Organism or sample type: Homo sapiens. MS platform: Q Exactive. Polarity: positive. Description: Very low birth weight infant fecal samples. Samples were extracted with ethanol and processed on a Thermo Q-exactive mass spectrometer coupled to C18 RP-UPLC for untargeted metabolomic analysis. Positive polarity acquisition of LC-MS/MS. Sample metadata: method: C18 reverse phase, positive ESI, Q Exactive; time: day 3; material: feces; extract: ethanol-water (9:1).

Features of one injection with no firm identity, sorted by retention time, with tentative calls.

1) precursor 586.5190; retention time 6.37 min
59.0497 (0.052) (C3H7O+)
67.0546 (0.022)
81.0701 (0.043) (C6H9+)
82.0653 (0.044) (C5H8N+)
93.0700 (0.023)
95.0856 (0.028)
121.1013 (0.019)
209.1171 (0.020)
252.2686 (0.058) (C17H34N+)
264.2684 (1.000) (C18H34N+)
265.2719 (0.164)
282.2786 (0.117) (C18H36NO+)
283.2824 (0.022)
568.5096 (0.020)
Result: A weak lead: Cer 38:5;O2, C38H67NO3, [M+H]+.

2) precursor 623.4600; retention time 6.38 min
57.0706 (0.040)
59.0496 (0.049) (C3H7O+)
81.0701 (0.114) (C6H9+)
82.0654 (0.055)
83.0855 (0.042) (C6H11+)
93.0701 (0.070) (C7H9+)
94.0654 (0.057)
95.0854 (0.057) (C7H11+)
107.0856 (0.046) (C8H11+)
133.1013 (0.042) (C10H13+)
195.1012 (0.042) (C11H15O3+)
211.0942 (1.000) (C9H16NaO4+)
278.2847 (0.052)
623.4651 (0.257) (C38H64NaO5+ precursor)
Result: Tentative composition C38H64NaO5+. This ion alone may not settle the call.

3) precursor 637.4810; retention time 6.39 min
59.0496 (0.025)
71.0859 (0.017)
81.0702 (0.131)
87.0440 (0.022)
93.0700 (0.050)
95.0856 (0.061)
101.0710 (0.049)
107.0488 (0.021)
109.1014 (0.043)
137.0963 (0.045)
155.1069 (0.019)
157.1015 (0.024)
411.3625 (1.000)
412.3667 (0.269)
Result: Fragments with one fitting formula: 95.0856 C7H11+, 81.0702 C6H9+. Formula candidates: C36H65N2O7+ (100% of fragment height).

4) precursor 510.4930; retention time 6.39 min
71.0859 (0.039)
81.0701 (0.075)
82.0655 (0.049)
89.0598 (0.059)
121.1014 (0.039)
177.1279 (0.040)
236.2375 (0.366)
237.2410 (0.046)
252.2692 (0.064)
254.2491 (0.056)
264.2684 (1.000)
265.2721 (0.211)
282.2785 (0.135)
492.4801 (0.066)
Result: Fragments with one fitting formula: 89.0598 C4H9O2+, 81.0701 C6H9+.

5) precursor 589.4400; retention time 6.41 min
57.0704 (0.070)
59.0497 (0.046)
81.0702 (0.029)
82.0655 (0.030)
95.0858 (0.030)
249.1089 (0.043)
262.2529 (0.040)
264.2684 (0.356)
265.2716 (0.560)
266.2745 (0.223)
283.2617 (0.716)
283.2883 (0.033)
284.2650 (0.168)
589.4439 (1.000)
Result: Fragments with one fitting formula: 59.0497 C3H7O+, 57.0704 C4H9+.

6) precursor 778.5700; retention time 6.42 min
57.0341 (0.263) (C3H5O+)
59.0497 (1.000) (C3H7O+)
87.0442 (0.147) (C4H7O2+)
97.0648 (0.059) (C6H9O+)
99.0803 (0.070) (C6H11O+)
101.0960 (0.043) (C6H13O+)
115.0752 (0.177) (C6H11O2+)
117.0911 (0.194) (C6H13O2+)
175.1331 (0.086) (C9H19O3+)
233.1757 (0.046) (C12H25O4+)
358.0028 (0.042)
367.2095 (0.137)
447.3453 (0.060)
778.5786 (0.147) (C43H82NNaO7P+ precursor)
Result: Tentative composition C43H82NNaO7P+. This ion alone may not settle the call.

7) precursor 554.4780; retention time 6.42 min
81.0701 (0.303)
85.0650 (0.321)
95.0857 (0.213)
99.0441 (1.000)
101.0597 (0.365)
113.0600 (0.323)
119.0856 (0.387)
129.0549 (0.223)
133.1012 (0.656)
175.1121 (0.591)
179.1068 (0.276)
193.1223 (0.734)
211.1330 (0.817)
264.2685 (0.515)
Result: Formula candidates: C33H64NO5+ (100% of fragment height). Top candidate: [M+NH4]+ of C33H60O5. If C33H64NO5+: fragment formulas: 264.2685 C18H34N+, 211.1330 C12H19O3+, 193.1223 C12H17O2+, 179.1068 C11H15O2+, 175.1121 C12H15O+, 133.1012 C10H13+, 129.0549 C6H9O3+, 119.0856 C9H11+, 113.0600 C6H9O2+, 101.0597 C5H9O2+, 99.0441 C5H7O2+, 95.0857 C7H11+, 85.0650 C5H9O+, 81.0701 C6H9+.

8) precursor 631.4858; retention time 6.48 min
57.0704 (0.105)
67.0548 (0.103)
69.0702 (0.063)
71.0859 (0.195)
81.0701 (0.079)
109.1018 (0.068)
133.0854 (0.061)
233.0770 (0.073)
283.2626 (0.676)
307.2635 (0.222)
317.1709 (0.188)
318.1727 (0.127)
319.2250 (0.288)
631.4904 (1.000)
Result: Fragments with one fitting formula: 109.1018 C8H13+, 81.0701 C6H9+, 71.0859 C5H11+, 69.0702 C5H9+, 67.0548 C5H7+, 57.0704 C4H9+.

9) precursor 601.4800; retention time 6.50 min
57.0705 (0.213) (C4H9+)
71.0859 (0.212) (C5H11+)
85.1017 (0.083) (C6H13+)
89.0597 (0.398)
133.0862 (0.087)
177.1123 (0.075)
250.2518 (0.112)
283.2602 (0.079)
313.2749 (0.084) (C19H37O3+)
319.2243 (0.833) (C18H32NaO3+)
320.2263 (0.159)
343.2211 (0.067)
369.3522 (0.094) (C27H45+)
601.4791 (1.000) (C36H66NaO5+ precursor)
Result: C36H66NaO5+; most likely C36H66O5 as [M+Na]+. No structure assigned. This ion alone may not settle the call.

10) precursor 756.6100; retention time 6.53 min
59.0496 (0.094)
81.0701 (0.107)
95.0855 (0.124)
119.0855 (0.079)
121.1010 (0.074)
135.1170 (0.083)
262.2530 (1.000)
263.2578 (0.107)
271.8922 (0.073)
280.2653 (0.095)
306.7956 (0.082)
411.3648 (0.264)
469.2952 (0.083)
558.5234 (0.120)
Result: Fragments with one fitting formula: 135.1170 C10H15+, 121.1010 C9H13+, 119.0855 C9H11+, 95.0855 C7H11+, 81.0701 C6H9+, 59.0496 C3H7O+. Formula candidates: C47H82NO6+ (79% of fragment height).

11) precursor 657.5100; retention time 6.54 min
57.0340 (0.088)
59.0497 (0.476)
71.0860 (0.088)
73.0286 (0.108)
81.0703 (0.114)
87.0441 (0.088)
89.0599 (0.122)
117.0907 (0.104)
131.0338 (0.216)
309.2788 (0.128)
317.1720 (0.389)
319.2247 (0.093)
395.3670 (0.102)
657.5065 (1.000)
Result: Fragments with one fitting formula: 89.0599 C4H9O2+, 87.0441 C4H7O2+, 81.0703 C6H9+, 73.0286 C3H5O2+, 71.0860 C5H11+, 59.0497 C3H7O+, 57.0340 C3H5O+.

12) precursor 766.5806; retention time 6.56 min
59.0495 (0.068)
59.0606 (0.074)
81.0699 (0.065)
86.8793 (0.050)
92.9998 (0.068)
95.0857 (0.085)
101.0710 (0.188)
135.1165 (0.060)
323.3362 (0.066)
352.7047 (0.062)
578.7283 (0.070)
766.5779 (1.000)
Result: Tentative composition C42H81NNaO9+. A better scan would help confirm this.

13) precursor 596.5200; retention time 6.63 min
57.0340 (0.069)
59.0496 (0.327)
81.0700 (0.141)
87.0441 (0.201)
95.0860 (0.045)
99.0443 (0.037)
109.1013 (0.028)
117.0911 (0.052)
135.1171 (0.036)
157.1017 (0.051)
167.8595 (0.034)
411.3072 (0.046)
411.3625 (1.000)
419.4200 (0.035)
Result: Fragments with one fitting formula: 157.1017 C12H13+, 87.0441 C4H7O2+, 81.0700 C6H9+, 59.0496 C3H7O+, 57.0340 C3H5O+.

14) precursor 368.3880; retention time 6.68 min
57.0703 (0.134) (C4H9+)
69.0702 (0.135) (C5H9+)
81.0701 (0.304) (C6H9+)
90.9768 (0.223)
95.0856 (0.306) (C7H11+)
97.1015 (0.146) (C7H13+)
109.1014 (0.318) (C8H13+)
133.1012 (0.164)
135.1167 (0.305) (C10H15+)
147.1170 (0.424)
149.1328 (0.115) (C11H17+)
161.1326 (0.364)
175.1482 (0.163)
368.3885 (1.000) (C24H50NO+ precursor)
Result: Tentative composition C24H50NO+. The call may need more than this one scan.

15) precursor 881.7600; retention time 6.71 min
55.0548 (0.278) (C4H7+)
57.0704 (0.690) (C4H9+)
67.0547 (0.566) (C5H7+)
69.0702 (0.714) (C5H9+)
71.0859 (0.479) (C5H11+)
81.0701 (0.745) (C6H9+)
83.0858 (0.624) (C6H11+)
85.1014 (0.292) (C6H13+)
95.0856 (1.000) (C7H11+)
97.1013 (0.367) (C7H13+)
109.1012 (0.500) (C8H13+)
121.1012 (0.332) (C9H13+)
577.5207 (0.306)
599.5025 (0.270)
Result: C55H102NaO6+; most likely C55H102O6 as [M+Na]+. No structure assigned. Likely class: Glycerolipids.

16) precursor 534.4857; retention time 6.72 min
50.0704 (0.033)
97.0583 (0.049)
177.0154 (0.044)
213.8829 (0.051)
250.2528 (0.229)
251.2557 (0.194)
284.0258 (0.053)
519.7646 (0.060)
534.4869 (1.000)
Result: The ion is C32H65NNaO3+. This ion alone may not settle the call.

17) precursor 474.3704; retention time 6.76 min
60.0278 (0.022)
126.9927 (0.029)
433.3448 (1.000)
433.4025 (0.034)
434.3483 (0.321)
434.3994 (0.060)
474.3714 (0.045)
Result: Formula candidates: C28H48N3O3+ (68% of fragment height).

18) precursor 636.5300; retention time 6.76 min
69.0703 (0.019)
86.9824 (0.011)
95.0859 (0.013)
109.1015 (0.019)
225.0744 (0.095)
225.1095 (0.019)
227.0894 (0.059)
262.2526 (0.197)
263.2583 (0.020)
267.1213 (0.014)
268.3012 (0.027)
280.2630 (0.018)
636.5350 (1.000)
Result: Tentative composition C39H71O6+. The selected precursor is its M+1 isotope peak.

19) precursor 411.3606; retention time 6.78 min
57.0706 (0.026) (C4H9+)
69.0703 (0.039) (C5H9+)
81.0702 (0.288) (C6H9+)
82.0734 (0.029)
83.0856 (0.033) (C6H11+)
95.0857 (0.076) (C7H11+)
107.0491 (0.032) (C7H7O+)
123.1166 (0.042) (C9H15+)
301.7876 (0.033)
320.2556 (0.051)
320.8960 (0.035)
411.3614 (1.000) (C29H47O+ precursor)
Result: C29H47O+; most likely C29H46O as [M+H]+. No structure assigned. Likely class: Steroids and steroid derivatives.
Structure candidates for C29H46O [M+H]+, most likely first: 0.53 Stigmasta-3,5-dien-7-one, CCC(CCC(C)C1CCC2C3C(=O)C=C4C=CCCC4(C)C3CCC12C)C(C)C; 0.06 Stigmasta-4,6-dien-3-one, CCC(CCC(C)C1CCC2C3C=CC4=CC(=O)CCC4(C)C3CCC12C)C(C)C; 0.05 CCC(CCC(C)C1CCC2C3CC(=O)C4=CC=CCC4(C)C3CCC12C)C(C)C; 0.36 something else

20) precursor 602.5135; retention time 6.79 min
57.0340 (0.020) (C3H5O+)
59.0497 (0.132) (C3H7O+)
81.0702 (0.018) (C6H9+)
129.9048 (0.014)
133.1014 (0.017) (C10H13+)
147.1179 (0.016) (C11H15+)
149.0772 (0.015)
179.1750 (0.014)
222.1754 (0.019)
261.1458 (0.159) (C14H22NaO3+)
262.1490 (0.024)
395.3692 (0.101)
522.9499 (0.017)
602.5125 (1.000) (C36H69NNaO4+ precursor)
Result: Likely the lipid Cer 36:2;O3 (C36H69NO4, [M+Na]+). This ion alone may not settle the call.

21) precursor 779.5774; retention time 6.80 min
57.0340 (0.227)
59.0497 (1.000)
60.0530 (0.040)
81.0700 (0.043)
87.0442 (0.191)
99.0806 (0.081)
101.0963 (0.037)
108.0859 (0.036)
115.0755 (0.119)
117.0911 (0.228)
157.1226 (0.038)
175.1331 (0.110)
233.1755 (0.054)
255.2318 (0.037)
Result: Fragments with one fitting formula: 87.0442 C4H7O2+, 59.0497 C3H7O+, 57.0340 C3H5O+.

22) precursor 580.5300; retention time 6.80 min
79.0547 (0.038)
81.0702 (0.046) (C6H9+)
87.0443 (0.047) (C4H7O2+)
93.0700 (0.045) (C7H9+)
95.0856 (0.062) (C7H11+)
97.1012 (0.037)
121.1008 (0.042) (C9H13+)
135.1171 (0.036)
250.2534 (0.112) (C17H32N+)
262.2530 (1.000) (C18H32N+)
263.2560 (0.226)
300.2887 (0.043) (C18H38NO2+)
544.5101 (0.049) (C36H66NO2+ (loss of 2 H2O))
545.5152 (0.038)
Result: C36H70NO4+; most likely C36H69NO4 as [M+H]+. No structure assigned.

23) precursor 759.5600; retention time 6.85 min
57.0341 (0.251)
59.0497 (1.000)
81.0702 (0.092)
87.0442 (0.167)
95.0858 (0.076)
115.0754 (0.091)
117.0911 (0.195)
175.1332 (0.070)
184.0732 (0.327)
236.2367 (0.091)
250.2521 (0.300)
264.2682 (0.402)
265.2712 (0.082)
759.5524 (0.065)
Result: Fragments with one fitting formula: 95.0858 C7H11+, 87.0442 C4H7O2+, 81.0702 C6H9+, 59.0497 C3H7O+, 57.0341 C3H5O+.

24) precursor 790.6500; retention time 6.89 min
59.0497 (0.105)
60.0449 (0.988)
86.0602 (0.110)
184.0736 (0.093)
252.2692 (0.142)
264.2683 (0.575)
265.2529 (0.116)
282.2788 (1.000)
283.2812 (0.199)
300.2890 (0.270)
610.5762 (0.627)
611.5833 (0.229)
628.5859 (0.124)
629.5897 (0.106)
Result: Fragments with one fitting formula: 86.0602 C4H8NO+, 60.0449 C2H6NO+, 59.0497 C3H7O+.

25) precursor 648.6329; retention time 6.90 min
57.0341 (0.036)
57.0703 (0.013)
59.0496 (0.173) (C3H7O+)
81.0702 (0.015)
82.0654 (0.040) (C5H8N+)
87.0442 (0.028)
95.0856 (0.014)
117.0909 (0.035)
135.1165 (0.012)
252.2682 (0.106) (C17H34N+)
264.2684 (1.000) (C18H34N+)
265.2719 (0.157)
282.2784 (0.100) (C18H36NO+)
630.6193 (0.027)
Result: A weak lead: Cer 42:2;O2, C42H81NO3, [M+H]+.

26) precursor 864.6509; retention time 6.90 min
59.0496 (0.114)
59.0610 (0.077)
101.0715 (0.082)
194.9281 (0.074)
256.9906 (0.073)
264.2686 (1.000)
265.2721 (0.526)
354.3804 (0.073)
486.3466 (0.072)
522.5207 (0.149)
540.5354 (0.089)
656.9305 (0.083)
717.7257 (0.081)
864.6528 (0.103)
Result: Fragments with one fitting formula: 101.0715 C4H9N2O+, 59.0610 C2H7N2+, 59.0496 C3H7O+.

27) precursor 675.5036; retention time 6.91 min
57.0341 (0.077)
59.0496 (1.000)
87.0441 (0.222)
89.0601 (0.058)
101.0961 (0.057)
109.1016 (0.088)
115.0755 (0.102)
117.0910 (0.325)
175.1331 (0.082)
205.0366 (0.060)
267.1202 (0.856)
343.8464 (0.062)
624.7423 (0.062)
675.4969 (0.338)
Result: Fragments with one fitting formula: 109.1016 C8H13+, 89.0601 C4H9O2+, 87.0441 C4H7O2+, 59.0496 C3H7O+, 57.0341 C3H5O+.

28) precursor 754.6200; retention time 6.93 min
67.0547 (0.023)
79.0546 (0.024)
81.0700 (0.073) (C6H9+)
93.0703 (0.024)
94.0656 (0.030)
95.0855 (0.067) (C7H11+)
119.0855 (0.025)
250.2533 (0.024)
262.2529 (1.000) (C18H32N+)
263.2561 (0.172)
280.2641 (0.105) (C18H34NO+)
312.3252 (0.028)
556.5438 (0.029)
574.5530 (0.033)
Result: A weak lead: HexCer 38:2;O2, C44H83NO8, [M+H]+.

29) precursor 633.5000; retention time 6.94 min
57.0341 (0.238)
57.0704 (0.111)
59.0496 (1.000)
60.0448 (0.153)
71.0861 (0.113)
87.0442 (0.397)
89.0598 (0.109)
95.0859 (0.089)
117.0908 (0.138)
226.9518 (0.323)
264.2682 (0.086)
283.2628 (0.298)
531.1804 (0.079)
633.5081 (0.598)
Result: Fragments with one fitting formula: 95.0859 C7H11+, 89.0598 C4H9O2+, 87.0442 C4H7O2+, 71.0861 C5H11+, 60.0448 C2H6NO+, 59.0496 C3H7O+, 57.0704 C4H9+, 57.0341 C3H5O+.
